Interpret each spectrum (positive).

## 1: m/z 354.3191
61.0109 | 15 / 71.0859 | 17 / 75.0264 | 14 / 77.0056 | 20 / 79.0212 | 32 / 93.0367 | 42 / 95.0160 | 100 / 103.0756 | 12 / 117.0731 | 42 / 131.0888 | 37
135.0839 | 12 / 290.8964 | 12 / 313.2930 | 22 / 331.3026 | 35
Fragments with one fitting formula: 71.0859 C5H11+. No formula scored well. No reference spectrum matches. It comes off at 409 s.

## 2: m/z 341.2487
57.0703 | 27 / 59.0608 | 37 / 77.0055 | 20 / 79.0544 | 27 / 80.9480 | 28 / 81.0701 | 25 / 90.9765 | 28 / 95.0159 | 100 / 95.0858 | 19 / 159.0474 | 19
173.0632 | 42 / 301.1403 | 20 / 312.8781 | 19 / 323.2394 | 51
Losses from the precursor: H2O to 323.2394. Fragments with one fitting formula: 95.0858 C7H11+, 81.0701 C6H9+, 79.0544 C6H7+, 59.0608 C2H7N2+, 57.0703 C4H9+. No formula scored well. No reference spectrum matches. It comes off at 411 s.

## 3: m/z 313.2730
57.0703 | 27 C4H9+ / 69.0702 | 23 C5H9+ / 71.0859 | 27 C5H11+ / 81.0701 | 26 C6H9+ / 83.0857 | 24 C6H11+ / 84.9598 | 22 / 95.0492 | 100 C6H7O+ / 95.0855 | 27 C7H11+ / 97.1012 | 21 C7H13+ / 109.1013 | 17 C8H13+
221.1903 | 32 / 248.8997 | 25 / 279.2316 | 39 C18H31O2+ loss of CH6O / 297.2435 | 14 C18H33O3+ loss of CH4
Likely formula C19H36O3 ([M+H]+, ion C19H37O3+). Confidence 0.73. It comes off at 413 s.

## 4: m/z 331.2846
57.0705 | 38 C4H9+ / 69.0702 | 52 C5H9+ / 71.0858 | 55 C5H11+ / 81.0701 | 72 C6H9+ / 83.0856 | 47 C6H11+ / 95.0162 | 63 / 95.0856 | 59 C7H11+ / 97.0129 | 32 / 97.1012 | 52 C7H13+ / 109.1012 | 39 C8H13+
141.1271 | 26 C9H17O+ / 149.0600 | 100 / 171.0140 | 82 / 239.1127 | 34
Ion formula probably C19H39O4+. Confidence 0.86. It comes off at 413 s.

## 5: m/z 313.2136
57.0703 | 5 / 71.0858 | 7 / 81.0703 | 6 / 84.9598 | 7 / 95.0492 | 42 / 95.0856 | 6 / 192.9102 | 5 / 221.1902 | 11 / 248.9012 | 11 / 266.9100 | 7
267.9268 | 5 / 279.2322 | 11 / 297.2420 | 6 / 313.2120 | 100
Fragments with one fitting formula: 95.0856 C7H11+, 81.0703 C6H9+, 71.0858 C5H11+, 57.0703 C4H9+. Ranked ion formulas (unconfirmed): C21H29O2+ (score 0.08, explains 53%). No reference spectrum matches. It comes off at 414 s.

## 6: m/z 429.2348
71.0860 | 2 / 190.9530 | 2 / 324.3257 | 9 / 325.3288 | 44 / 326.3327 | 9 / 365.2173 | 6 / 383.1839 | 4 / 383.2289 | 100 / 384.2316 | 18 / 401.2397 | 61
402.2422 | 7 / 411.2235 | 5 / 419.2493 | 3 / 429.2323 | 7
Losses from the precursor: CO to 401.2397, CH2O2 to 383.2289. No formula scored well. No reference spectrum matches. It comes off at 415 s.

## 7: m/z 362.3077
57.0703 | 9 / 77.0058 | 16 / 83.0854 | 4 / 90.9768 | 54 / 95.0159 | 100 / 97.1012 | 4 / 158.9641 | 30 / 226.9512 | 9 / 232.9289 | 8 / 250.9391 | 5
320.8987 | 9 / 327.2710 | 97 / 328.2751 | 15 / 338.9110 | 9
Losses from the precursor: H2O + NH3 to 327.2710. Fragments with one fitting formula: 57.0703 C4H9+. No formula scored well. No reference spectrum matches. It comes off at 419 s.

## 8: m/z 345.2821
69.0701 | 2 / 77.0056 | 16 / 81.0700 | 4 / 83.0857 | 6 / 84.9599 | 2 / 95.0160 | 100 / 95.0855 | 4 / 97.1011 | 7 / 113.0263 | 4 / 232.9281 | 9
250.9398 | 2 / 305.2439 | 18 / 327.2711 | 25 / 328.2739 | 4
Losses from the precursor: H2O to 327.2711. Ranked ion formulas (unconfirmed): C20H41O2S+ (score 0.85, explains 68%). Top candidate: [M+H]+ of C20H40O2S. Assuming C20H41O2S+: fragments: 327.2711 C20H39OS+, 97.1011 C7H13+, 95.0855 C7H11+, 95.0160 C2H7O2S+, 83.0857 C6H11+, 81.0700 C6H9+, 77.0056 C2H5OS+. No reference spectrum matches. It comes off at 421 s.

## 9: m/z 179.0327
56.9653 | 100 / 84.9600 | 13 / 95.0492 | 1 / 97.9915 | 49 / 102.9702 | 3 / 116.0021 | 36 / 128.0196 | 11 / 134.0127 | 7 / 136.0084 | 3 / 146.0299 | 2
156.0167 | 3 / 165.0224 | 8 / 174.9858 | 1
Likely calcium adduct ion: CaC3H11N2O4+. Confidence 0.54. It comes off at 426 s.

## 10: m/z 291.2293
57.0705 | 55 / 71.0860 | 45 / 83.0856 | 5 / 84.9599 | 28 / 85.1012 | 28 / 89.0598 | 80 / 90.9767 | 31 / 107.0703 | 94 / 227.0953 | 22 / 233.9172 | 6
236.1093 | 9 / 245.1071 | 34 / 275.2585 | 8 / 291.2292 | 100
Fragments with one fitting formula: 107.0703 C4H11O3+, 89.0598 C4H9O2+, 85.1012 C6H13+, 83.0856 C6H11+, 71.0860 C5H11+, 57.0705 C4H9+. Possible markers: 89.0598 (polyethylene glycol unit). No formula scored well. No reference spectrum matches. It comes off at 426 s.

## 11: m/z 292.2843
57.0705 | 32 C4H9+ / 71.0859 | 36 C5H11+ / 84.9600 | 10 / 85.0240 | 2 / 85.1015 | 21 C6H13+ / 89.0598 | 92 / 90.9766 | 16 / 99.1173 | 2 / 107.0704 | 100 C4H11O3+ / 123.0243 | 35
137.0304 | 2 / 197.0601 | 4 / 226.9372 | 2 / 275.2587 | 17 C16H35O3+ loss of NH3
Likely 2-(2-dodecoxyethoxy)ethanol, CCCCCCCCCCCCOCCOCCO or a close isomer (C16H34O3, [M+NH4]+). Likely class: Organooxygen compounds. Confidence 0.74. It comes off at 428 s.
Structure candidates for C16H34O3 [M+NH4]+, most likely first: 2-(2-dodecoxyethoxy)ethanol, CCCCCCCCCCCCOCCOCCO, p=0.74; 2-[2-(10-methylundecoxy)ethoxy]ethanol, CC(C)CCCCCCCCCOCCOCCO, p=0.03; something else, p=0.23

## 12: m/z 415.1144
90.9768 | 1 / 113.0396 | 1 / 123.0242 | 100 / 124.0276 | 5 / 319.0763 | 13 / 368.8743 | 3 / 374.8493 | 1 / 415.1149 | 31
Likely formula C26H16F2O3 ([M+H]+, ion C26H17F2O3+). Confidence 0.84. It comes off at 431 s.
Structure candidates for C26H16F2O3 [M+H]+, most likely first: O=C(c1ccc(F)cc1)c1ccc(Oc2ccc(C(=O)c3ccc(F)cc3)cc2)cc1, p=0.46; O=C(c1ccc(Oc2ccc(C(=O)c3ccccc3F)cc2)cc1)c1ccccc1F, p=0.07; O=C(c1ccc(Oc2ccc(C(=O)c3cccc(F)c3)cc2)cc1)c1cccc(F)c1, p=0.06; something else, p=0.41

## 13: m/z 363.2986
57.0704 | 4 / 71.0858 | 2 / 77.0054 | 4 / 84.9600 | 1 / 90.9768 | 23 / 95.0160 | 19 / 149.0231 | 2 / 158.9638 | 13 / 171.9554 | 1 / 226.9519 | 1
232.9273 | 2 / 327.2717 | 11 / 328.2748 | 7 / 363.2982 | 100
Fragments with one fitting formula: 71.0858 C5H11+, 57.0704 C4H9+. No formula scored well. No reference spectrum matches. It comes off at 431 s.

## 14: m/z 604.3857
87.0443 | 39 C4H7O2+ / 89.0598 | 2 / 121.0648 | 15 C8H9O+ / 163.0754 | 14 C10H11O2+ / 177.1275 | 100 C12H17O+ from *Cc1cc(C)c(O)c(C(C)(C)C)c1 / 178.1316 | 3 / 207.1019 | 66 C12H15O3+ / 208.1058 | 2 / 219.1383 | 3 / 263.1642 | 68 C16H23O3+ from *CCOC(=O)CCc1cc(C)c(O)c(C(C)(C)C)c1
264.1667 | 2 / 554.7393 | 2 / 578.7384 | 2 / 585.7989 | 2
Likely Cc1cc(CCC(=O)OCCOCCOCCOC(=O)CCc2cc(C)c(O)c(C(C)(C)C)c2)cc(C(C)(C)C)c1O (C34H50O8, [M+NH4]+). Likely class: Benzene and substituted derivatives. Confidence 0.85. It comes off at 431 s.
Structure candidates for C34H50O8 [M+NH4]+, most likely first: Cc1cc(CCC(=O)OCCOCCOCCOC(=O)CCc2cc(C)c(O)c(C(C)(C)C)c2)cc(C(C)(C)C)c1O, p=0.85; something else, p=0.15

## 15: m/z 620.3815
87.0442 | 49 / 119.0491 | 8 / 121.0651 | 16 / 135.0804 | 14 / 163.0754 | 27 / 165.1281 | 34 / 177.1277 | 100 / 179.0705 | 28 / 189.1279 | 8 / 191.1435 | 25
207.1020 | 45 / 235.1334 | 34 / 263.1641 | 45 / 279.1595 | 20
Fragments with one fitting formula: 87.0442 C4H7O2+. Ranked ion formulas (unconfirmed): C34H54NO9+ (score 0.10, explains 97%). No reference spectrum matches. It comes off at 432 s.

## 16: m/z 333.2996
57.0704 | 53 C4H9+ / 71.0859 | 40 C5H11+ / 84.9600 | 6 / 85.1014 | 24 C6H13+ / 89.0599 | 100 / 90.9769 | 3 / 99.1169 | 2 / 107.0704 | 6 C4H11O3+ / 133.0861 | 16 / 149.0606 | 2
150.0633 | 3 / 151.0968 | 55 C6H15O4+ / 173.0114 | 7 / 269.1434 | 3
Tentatively 2-[2-(2-tridecoxyethoxy)ethoxy]ethanol, CCCCCCCCCCCCCOCCOCCOCCO or a related isomer (C19H40O4, [M+H]+). Confidence 0.64. It comes off at 433 s.
Structure candidates for C19H40O4 [M+H]+, most likely first: 2-[2-(2-tridecoxyethoxy)ethoxy]ethanol, CCCCCCCCCCCCCOCCOCCOCCO, p=0.64; 2-[2-[2-(11-methyldodecoxy)ethoxy]ethoxy]ethanol, CC(C)CCCCCCCCCCOCCOCCOCCO, p=0.04; something else, p=0.32

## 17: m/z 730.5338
57.0705 | 2 / 87.0442 | 2 / 89.0598 | 19 C4H9O2+ / 133.0860 | 12 C6H13O3+ / 177.1125 | 4 / 255.2320 | 100 C16H31O2+ / 256.2355 | 8
Likely CCCCCCCCCCCCCC(=O)OCCOCCOCCOCCOCCOCCOCCOCCOCCOCCOCCO or a close isomer (C36H72O13, [M+NH4]+). Confidence 0.74. It comes off at 439 s.
Structure candidates for C36H72O13 [M+NH4]+, most likely first: CCCCCCCCCCCCCC(=O)OCCOCCOCCOCCOCCOCCOCCOCCOCCOCCOCCO, p=0.74; something else, p=0.26

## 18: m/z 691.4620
67.0280 | 5 / 89.0600 | 13 C4H9O2+ / 90.9770 | 11 / 133.0856 | 8 C6H13O3+ / 162.9651 | 5 / 220.9365 | 7 / 258.2320 | 5 / 273.1224 | 6 / 691.4611 | 100 precursor
Tentatively CCCCCCCCCCCCCC(=O)OCCOCCOCCOCCOCCOCCOCCOCCOCCOCCO or a related isomer (C34H68O12, [M+Na]+). Another ion of the same compound would help confirm this. Confidence 0.53. It comes off at 440 s.

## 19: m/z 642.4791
89.0598 | 15 C4H9O2+ / 133.0861 | 10 C6H13O3+ / 171.0140 | 1 / 177.1123 | 1 / 255.2320 | 100 C16H31O2+ / 256.2356 | 11
Likely CCCCCCCCCCCCCC(=O)OCCOCCOCCOCCOCCOCCOCCOCCOCCO or a close isomer (C32H64O11, [M+NH4]+). Likely class: Fatty Acyls. Confidence 0.73. It comes off at 441 s.
Structure candidates for C32H64O11 [M+NH4]+, most likely first: CCCCCCCCCCCCCC(=O)OCCOCCOCCOCCOCCOCCOCCOCCOCCO, p=0.73; something else, p=0.27

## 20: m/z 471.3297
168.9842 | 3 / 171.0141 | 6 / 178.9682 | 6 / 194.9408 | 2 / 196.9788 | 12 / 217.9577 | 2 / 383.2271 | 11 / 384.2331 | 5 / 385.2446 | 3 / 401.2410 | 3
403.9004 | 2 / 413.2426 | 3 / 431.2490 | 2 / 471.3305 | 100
Ion formula probably C26H47O7+. Another ion of the same compound would help confirm this. It comes off at 445 s.

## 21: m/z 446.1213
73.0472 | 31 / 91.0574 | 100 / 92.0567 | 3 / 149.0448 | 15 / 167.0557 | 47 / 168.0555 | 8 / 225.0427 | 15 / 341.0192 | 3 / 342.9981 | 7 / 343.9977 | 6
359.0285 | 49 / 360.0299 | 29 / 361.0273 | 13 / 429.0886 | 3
Likely siloxane background ion. Confidence 0.95. It comes off at 445 s.

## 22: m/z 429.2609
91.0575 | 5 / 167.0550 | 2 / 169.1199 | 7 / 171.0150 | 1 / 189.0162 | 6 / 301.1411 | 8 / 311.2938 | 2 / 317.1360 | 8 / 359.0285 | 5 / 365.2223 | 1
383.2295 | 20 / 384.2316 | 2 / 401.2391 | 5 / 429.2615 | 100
Ion formula probably C24H38NaO5+. It comes off at 446 s.

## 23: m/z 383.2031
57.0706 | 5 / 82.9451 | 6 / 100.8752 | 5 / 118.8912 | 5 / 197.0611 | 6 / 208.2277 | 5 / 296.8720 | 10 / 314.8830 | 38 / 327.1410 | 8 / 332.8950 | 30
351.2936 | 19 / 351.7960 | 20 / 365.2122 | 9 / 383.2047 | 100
Losses from the precursor: C4H8 to 327.1410. Fragments with one fitting formula: 57.0706 C4H9+. No formula scored well. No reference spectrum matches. It comes off at 448 s.

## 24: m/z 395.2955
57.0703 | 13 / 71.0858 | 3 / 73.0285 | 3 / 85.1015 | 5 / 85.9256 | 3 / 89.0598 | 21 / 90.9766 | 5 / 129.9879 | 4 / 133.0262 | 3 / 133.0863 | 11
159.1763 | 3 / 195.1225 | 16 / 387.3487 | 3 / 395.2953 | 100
Fragments with one fitting formula: 89.0598 C4H9O2+, 85.1015 C6H13+, 73.0285 C3H5O2+, 71.0858 C5H11+, 57.0703 C4H9+. Possible markers: 89.0598 (polyethylene glycol unit). No formula scored well. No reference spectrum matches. It comes off at 452 s.

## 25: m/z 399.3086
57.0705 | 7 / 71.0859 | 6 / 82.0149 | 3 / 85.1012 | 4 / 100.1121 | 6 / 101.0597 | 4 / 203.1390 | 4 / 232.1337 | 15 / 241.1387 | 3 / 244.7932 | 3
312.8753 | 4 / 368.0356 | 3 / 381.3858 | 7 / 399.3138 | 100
Fragments with one fitting formula: 100.1121 C6H14N+, 85.1012 C6H13+, 71.0859 C5H11+, 57.0705 C4H9+. No formula scored well. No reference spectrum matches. It comes off at 454 s.

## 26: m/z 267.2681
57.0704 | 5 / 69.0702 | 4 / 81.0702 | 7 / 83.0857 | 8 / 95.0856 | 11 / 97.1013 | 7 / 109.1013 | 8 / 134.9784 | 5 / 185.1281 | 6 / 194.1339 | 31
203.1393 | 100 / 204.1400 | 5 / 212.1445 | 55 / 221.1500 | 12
Fragments with one fitting formula: 109.1013 C8H13+, 97.1013 C7H13+, 95.0856 C7H11+, 83.0857 C6H11+, 81.0702 C6H9+, 57.0704 C4H9+. No formula scored well. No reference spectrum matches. It comes off at 454 s.

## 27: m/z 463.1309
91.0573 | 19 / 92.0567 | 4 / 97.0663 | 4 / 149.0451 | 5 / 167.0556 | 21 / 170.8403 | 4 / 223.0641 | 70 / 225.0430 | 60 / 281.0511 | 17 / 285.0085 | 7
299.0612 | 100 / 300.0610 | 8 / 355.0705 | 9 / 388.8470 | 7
No formula scored well. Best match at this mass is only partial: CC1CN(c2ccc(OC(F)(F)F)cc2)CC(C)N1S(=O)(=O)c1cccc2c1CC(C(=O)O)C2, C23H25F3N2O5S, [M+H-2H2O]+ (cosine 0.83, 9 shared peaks). It comes off at 454 s.

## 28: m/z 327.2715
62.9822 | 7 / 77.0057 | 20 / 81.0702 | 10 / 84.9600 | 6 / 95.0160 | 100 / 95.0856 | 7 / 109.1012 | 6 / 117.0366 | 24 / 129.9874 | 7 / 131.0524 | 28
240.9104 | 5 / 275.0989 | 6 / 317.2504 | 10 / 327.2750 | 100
Fragments with one fitting formula: 109.1012 C8H13+, 95.0856 C7H11+, 81.0702 C6H9+. No formula scored well. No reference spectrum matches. It comes off at 456 s.

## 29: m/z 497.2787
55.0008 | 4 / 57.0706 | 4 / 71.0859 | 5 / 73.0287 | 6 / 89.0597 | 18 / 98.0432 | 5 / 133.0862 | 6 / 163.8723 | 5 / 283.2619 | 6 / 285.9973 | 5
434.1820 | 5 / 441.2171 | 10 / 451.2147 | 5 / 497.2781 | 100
The ion is C28H43NaO4P+. Another ion of the same compound would help confirm this. It comes off at 457 s.

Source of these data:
Mass spectrometer: Q Exactive
Study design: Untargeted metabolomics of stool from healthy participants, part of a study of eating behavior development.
Run type: standard
Method: C18 RP-UHPLC, Q Exactive, positive mode
Data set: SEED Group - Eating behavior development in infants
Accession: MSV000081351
